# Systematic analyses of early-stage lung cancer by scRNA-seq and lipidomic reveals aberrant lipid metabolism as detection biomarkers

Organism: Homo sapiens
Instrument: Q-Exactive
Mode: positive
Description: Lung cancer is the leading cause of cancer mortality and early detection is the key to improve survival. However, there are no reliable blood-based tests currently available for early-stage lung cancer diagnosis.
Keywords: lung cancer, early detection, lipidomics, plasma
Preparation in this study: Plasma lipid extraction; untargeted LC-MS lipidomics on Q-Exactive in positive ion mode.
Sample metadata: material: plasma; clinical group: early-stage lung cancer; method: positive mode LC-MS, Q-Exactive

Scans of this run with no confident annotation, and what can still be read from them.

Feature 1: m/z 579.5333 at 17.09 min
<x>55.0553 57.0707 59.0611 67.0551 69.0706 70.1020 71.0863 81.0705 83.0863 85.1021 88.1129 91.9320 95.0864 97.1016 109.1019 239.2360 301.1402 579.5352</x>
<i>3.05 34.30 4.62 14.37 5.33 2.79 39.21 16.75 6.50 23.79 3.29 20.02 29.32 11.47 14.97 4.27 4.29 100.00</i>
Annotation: C37H71O4+; most likely C37H72O5 as [M+H-H2O]+. No structure assigned.
Annotated peaks: 55.0553 C4H7+; 57.0707 C4H9+; 67.0551 C5H7+; 69.0706 C5H9+; 71.0863 C5H11+; 81.0705 C6H9+; 83.0863 C6H11+; 85.1021 C6H13+; 95.0864 C7H11+; 97.1016 C7H13+; 109.1019 C8H13+; 579.5352 precursor

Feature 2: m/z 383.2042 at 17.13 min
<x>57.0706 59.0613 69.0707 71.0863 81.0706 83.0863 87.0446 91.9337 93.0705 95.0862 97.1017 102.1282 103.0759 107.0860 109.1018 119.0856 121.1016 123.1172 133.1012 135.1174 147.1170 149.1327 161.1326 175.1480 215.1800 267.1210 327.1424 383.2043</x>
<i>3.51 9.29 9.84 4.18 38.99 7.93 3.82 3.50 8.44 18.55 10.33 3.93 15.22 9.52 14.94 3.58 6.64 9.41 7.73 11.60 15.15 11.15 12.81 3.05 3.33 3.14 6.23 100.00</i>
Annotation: C18H32NaO7+; most likely C18H32O7 as [M+Na]+. No structure assigned.
Possible structures for C18H32O7 [M+Na]+ (probability): 0.36 Tributyl citrate, CCCCOC(=O)CC(O)(CC(=O)OCCCC)C(=O)OCCCC; 0.04 tris(2-methylpropyl) 2-hydroxypropane-1,2,3-tricarboxylate, CC(C)COC(=O)CC(O)(CC(=O)OCC(C)C)C(=O)OCC(C)C; 0.60 other
Annotated peaks: 57.0706 C4H9+; 69.0707 C5H9+; 71.0863 C5H11+; 81.0706 C6H9+; 83.0863 C6H11+; 87.0446 C4H7O2+; 93.0705 C7H9+; 95.0862 C7H11+; 97.1017 C7H13+; 103.0759 C5H11O2+; 107.0860 C8H11+; 109.1018 C8H13+; 119.0856 C9H11+; 121.1016 C9H13+; 123.1172 C9H15+; 133.1012 C10H13+; 135.1174 C10H15+; 147.1170 C11H15+; 149.1327 C11H17+; 161.1326 C12H17+; 175.1480 C13H19+; 215.1800 C16H23+ (loss of C2H9NaO7); 267.1210 C12H20NaO5+ (loss of C6H12O2); 327.1424 C14H24NaO7+ (loss of C4H8); 383.2043 precursor

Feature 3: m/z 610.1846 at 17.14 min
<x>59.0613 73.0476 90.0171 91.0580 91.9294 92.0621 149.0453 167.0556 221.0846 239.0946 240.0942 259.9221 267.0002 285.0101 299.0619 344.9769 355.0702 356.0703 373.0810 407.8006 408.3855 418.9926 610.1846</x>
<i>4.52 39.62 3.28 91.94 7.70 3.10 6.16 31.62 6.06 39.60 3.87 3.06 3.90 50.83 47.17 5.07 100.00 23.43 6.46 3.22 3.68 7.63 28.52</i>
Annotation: Reads as siloxane background ion.

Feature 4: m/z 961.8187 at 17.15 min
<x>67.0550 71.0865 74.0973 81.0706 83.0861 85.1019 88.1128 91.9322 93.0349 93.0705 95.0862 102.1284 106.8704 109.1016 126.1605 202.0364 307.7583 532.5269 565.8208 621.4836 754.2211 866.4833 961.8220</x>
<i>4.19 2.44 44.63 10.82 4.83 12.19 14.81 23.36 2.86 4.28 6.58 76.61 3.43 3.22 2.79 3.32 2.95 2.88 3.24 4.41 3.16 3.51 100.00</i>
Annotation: Ion formula C61H110NaO6+; adduct and structure open. Some main peaks are unassigned, so the spectrum may be mixed.

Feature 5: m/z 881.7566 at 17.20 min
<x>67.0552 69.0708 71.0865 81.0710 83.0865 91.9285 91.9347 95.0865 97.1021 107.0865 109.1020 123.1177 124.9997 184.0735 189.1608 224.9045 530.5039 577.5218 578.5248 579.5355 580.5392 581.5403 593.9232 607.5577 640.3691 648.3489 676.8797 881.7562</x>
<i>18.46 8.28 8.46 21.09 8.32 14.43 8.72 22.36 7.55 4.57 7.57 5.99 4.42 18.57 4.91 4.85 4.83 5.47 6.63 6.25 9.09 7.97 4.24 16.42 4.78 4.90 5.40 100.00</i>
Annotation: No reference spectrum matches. Formula: undetermined. By mass alone: 123.1177 C9H15+, 109.1020 C8H13+, 107.0865 C8H11+, 97.1021 C7H13+, 95.0865 C7H11+, 83.0865 C6H11+, 81.0710 C6H9+, 71.0865 C5H11+, 69.0708 C5H9+, 67.0552 C5H7+.

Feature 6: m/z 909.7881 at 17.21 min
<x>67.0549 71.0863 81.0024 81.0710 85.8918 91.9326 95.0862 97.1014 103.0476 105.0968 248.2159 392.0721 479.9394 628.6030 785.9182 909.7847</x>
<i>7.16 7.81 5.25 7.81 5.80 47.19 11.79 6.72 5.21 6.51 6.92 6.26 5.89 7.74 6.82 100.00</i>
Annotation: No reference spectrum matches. Formula: undetermined. By mass alone: 97.1014 C7H13+, 95.0862 C7H11+, 81.0710 C6H9+, 71.0863 C5H11+, 67.0549 C5H7+.

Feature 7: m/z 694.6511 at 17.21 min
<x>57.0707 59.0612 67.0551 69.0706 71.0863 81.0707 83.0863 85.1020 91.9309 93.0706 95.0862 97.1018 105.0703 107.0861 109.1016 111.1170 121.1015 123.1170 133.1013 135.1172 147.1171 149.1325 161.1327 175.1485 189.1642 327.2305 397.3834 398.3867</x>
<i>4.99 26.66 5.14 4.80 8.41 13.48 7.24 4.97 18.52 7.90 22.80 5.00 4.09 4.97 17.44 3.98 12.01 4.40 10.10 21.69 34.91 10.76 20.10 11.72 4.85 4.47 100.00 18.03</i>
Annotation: C47H84NO2+; most likely C47H80O2 as [M+NH4]+. No structure assigned. Class: Steroids and steroid derivatives.
Possible structures for C47H80O2 [M+NH4]+ (probability): 0.08 CCCCCCCCC=CCC=CCCCCC(=O)OC1CCC2(C)C(=CCC3C2CCC2(C)C(C(C)CCC(CC)C(C)C)CCC32)C1 (in silico); 0.04 CCCCCCCCCC=CC=CCCCCCC(=O)OC1CCC2(C)C(=CCC3C2CCC2(C)C(C(C)CCC(C)C(C)C)CCC32)C1; 0.88 other
Annotated peaks: 57.0707 C4H9+; 67.0551 C5H7+; 69.0706 C5H9+; 71.0863 C5H11+; 81.0707 C6H9+; 83.0863 C6H11+; 85.1020 C6H13+; 93.0706 C7H9+; 95.0862 C7H11+; 97.1018 C7H13+; 105.0703 C8H9+; 107.0861 C8H11+; 109.1016 C8H13+; 121.1015 C9H13+; 123.1170 C9H15+; 133.1013 C10H13+; 135.1172 C10H15+; 147.1171 C11H15+; 149.1325 C11H17+; 161.1327 C12H17+; 175.1485 C13H19+; 189.1642 C14H21+; 397.3834 C29H49+

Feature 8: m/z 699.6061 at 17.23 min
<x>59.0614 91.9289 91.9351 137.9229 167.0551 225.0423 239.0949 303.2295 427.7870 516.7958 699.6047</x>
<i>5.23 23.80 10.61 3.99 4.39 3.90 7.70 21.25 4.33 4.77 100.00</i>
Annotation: Ion formula C47H80NaO2+; adduct and structure open. This scan alone may not settle the call.

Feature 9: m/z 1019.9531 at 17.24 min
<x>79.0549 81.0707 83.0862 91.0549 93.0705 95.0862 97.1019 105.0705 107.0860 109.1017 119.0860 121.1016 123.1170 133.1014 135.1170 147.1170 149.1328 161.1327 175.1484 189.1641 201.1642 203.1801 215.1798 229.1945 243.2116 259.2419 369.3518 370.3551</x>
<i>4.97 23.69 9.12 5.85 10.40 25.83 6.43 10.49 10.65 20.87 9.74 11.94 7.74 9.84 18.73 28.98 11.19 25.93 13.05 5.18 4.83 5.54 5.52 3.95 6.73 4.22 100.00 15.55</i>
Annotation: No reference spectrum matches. Formula: undetermined. By mass alone: 149.1328 C11H17+, 135.1170 C10H15+, 133.1014 C10H13+, 123.1170 C9H15+, 121.1016 C9H13+, 119.0860 C9H11+, 109.1017 C8H13+, 107.0860 C8H11+, 105.0705 C8H9+, 97.1019 C7H13+, 95.0862 C7H11+, 93.0705 C7H9+, 91.0549 C7H7+, 83.0862 C6H11+, 81.0707 C6H9+.

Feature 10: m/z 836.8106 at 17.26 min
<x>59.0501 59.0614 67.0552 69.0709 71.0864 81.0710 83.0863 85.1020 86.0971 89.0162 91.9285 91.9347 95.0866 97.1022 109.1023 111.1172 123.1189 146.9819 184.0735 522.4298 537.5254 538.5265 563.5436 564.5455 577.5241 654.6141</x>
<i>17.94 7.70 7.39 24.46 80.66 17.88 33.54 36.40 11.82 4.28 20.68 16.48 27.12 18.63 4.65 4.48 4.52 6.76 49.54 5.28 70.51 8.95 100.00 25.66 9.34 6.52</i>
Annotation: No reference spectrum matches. Formula: undetermined. By mass alone: 97.1022 C7H13+, 95.0866 C7H11+, 86.0971 C5H12N+, 85.1020 C6H13+, 83.0863 C6H11+, 81.0710 C6H9+, 71.0864 C5H11+, 69.0709 C5H9+, 67.0552 C5H7+, 59.0614 C2H7N2+, 59.0501 C3H7O+.

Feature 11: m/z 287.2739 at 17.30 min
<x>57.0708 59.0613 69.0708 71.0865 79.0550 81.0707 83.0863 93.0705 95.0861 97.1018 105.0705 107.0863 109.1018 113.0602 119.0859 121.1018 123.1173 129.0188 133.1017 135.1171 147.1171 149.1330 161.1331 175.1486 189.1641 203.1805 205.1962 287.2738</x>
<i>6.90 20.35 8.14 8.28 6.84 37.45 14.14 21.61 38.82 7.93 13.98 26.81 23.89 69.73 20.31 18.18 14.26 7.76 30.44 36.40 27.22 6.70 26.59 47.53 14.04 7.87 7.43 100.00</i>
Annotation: Ion formula C21H35+; adduct and structure open.
Annotated peaks: 57.0708 C4H9+; 69.0708 C5H9+; 71.0865 C5H11+; 79.0550 C6H7+; 81.0707 C6H9+; 83.0863 C6H11+; 93.0705 C7H9+ (loss of C14H26); 95.0861 C7H11+ (loss of C14H24); 97.1018 C7H13+ (loss of C14H22); 105.0705 C8H9+ (loss of C13H26); 107.0863 C8H11+ (loss of C13H24); 109.1018 C8H13+ (loss of C13H22); 119.0859 C9H11+ (loss of C12H24); 121.1018 C9H13+ (loss of C12H22); 123.1173 C9H15+ (loss of C12H20); 133.1017 C10H13+ (loss of C11H22); 135.1171 C10H15+ (loss of C11H20); 147.1171 C11H15+ (loss of C10H20); 149.1330 C11H17+ (loss of C10H18); 161.1331 C12H17+ (loss of C9H18); 175.1486 C13H19+ (loss of C8H16); 189.1641 C14H21+ (loss of C7H14); 203.1805 C15H23+ (loss of C6H12); 205.1962 C15H25+ (loss of C6H10); 287.2738 precursor

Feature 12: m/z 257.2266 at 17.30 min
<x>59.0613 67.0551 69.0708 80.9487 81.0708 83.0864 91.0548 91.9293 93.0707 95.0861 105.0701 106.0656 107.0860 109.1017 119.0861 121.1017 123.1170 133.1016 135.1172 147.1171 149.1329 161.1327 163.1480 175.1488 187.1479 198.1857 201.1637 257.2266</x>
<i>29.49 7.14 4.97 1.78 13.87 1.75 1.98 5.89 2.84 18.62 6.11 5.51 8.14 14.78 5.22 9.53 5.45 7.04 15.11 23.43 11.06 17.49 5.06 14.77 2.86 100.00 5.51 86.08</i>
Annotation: Ion formula C19H29+; adduct and structure open.

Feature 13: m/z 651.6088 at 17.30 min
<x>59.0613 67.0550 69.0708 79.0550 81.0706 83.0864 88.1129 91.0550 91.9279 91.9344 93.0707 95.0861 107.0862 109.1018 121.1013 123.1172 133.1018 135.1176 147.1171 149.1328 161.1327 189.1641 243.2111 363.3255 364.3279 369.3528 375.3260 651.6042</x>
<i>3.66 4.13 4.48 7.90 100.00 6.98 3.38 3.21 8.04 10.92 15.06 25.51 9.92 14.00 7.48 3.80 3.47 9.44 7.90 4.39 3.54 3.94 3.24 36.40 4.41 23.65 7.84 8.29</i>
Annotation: A weak lead: CE 18:1, C45H78O2, [M+H]+.
Annotated peaks: 67.0550 C5H7+; 69.0708 C5H9+; 79.0550 C6H7+; 81.0706 C6H9+; 83.0864 C6H11+; 93.0707 C7H9+; 95.0861 C7H11+; 107.0862 C8H11+; 109.1018 C8H13+; 121.1013 C9H13+; 135.1176 C10H15+; 147.1171 C11H15+; 149.1328 C11H17+; 363.3255 C24H43O2+; 369.3528 C27H45+; 375.3260 C25H43O2+; 651.6042 precursor

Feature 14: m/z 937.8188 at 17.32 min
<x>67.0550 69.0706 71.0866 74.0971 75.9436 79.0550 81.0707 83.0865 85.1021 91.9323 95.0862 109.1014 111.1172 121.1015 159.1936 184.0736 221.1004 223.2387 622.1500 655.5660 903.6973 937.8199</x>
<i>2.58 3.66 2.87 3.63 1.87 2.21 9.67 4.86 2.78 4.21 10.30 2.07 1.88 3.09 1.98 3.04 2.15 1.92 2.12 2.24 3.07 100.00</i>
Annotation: Best ion formula, uncertain: C59H110NaO6+.
Annotated peaks: 67.0550 C5H7+; 69.0706 C5H9+; 71.0866 C5H11+; 79.0550 C6H7+; 81.0707 C6H9+; 83.0865 C6H11+; 85.1021 C6H13+; 95.0862 C7H11+; 109.1014 C8H13+; 111.1172 C8H15+; 121.1015 C9H13+; 184.0736 C9H12O4+•; 937.8199 precursor

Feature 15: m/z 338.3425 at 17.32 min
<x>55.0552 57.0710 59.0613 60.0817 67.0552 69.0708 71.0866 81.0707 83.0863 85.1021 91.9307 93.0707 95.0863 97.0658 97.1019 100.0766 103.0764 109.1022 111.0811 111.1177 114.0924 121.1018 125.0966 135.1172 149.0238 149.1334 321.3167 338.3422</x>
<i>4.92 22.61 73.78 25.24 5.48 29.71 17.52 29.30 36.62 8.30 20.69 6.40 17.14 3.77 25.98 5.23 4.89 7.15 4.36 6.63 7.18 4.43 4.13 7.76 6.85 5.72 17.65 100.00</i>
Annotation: C22H44NO+; most likely C22H43NO as [M+H]+. No structure assigned.
Annotated peaks: 55.0552 C4H7+; 57.0710 C4H9+; 60.0817 C3H10N+; 67.0552 C5H7+; 69.0708 C5H9+; 71.0866 C5H11+; 81.0707 C6H9+; 83.0863 C6H11+; 85.1021 C6H13+; 93.0707 C7H9+; 95.0863 C7H11+; 97.0658 C6H9O+; 97.1019 C7H13+; 100.0766 C5H10NO+; 109.1022 C8H13+; 111.0811 C7H11O+; 111.1177 C8H15+; 114.0924 C6H12NO+; 121.1018 C9H13+; 125.0966 C8H13O+; 135.1172 C10H15+; 149.1334 C11H17+ (loss of C11H27NO); 321.3167 C22H41O+ (loss of NH3); 338.3422 precursor
